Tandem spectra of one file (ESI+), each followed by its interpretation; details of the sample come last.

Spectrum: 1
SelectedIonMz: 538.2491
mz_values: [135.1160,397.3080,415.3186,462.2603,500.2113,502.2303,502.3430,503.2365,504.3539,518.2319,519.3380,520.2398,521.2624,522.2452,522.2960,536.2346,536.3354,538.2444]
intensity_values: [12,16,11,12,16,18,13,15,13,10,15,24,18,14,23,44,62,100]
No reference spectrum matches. No confident formula. Fragments with one fitting formula: 135.1160 C10H15+. RT = 6.5 min

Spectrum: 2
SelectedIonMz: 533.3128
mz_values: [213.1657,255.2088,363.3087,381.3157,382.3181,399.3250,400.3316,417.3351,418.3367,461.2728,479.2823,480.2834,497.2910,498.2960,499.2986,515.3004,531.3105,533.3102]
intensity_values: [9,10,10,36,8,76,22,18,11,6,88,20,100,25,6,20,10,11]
assignment: ["C13H25S+","C19H27+","C20H43O5+","C24H45OS+",null,"C24H47O2S+",null,null,null,null,"C27H43O5S+",null,"C27H45O6S+",null,null,"C27H47O7S+",null,"C27H49O8S+ precursor"]
Tentatively 5b-Cyprinol sulfate, CC(CCCC(CO)COS(=O)(=O)O)C1CCC2C3C(O)CC4CC(O)CCC4(C)C3CC(O)C12C or a related isomer (C27H48O8S, [M+H]+). (p = 0.68). RT = 6.6 min

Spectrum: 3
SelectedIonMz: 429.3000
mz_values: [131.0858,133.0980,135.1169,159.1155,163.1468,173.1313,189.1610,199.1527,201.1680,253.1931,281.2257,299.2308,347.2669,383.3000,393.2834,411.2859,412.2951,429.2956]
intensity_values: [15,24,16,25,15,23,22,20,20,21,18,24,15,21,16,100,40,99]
The ion is C27H41O4+. RT = 6.7 min

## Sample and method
Source: Mus musculus
MS platform: Bruker impact HD (Q-TOF)
Preparation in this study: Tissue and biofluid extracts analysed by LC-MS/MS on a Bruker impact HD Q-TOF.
Time: embryonic day 17.5
Dataset: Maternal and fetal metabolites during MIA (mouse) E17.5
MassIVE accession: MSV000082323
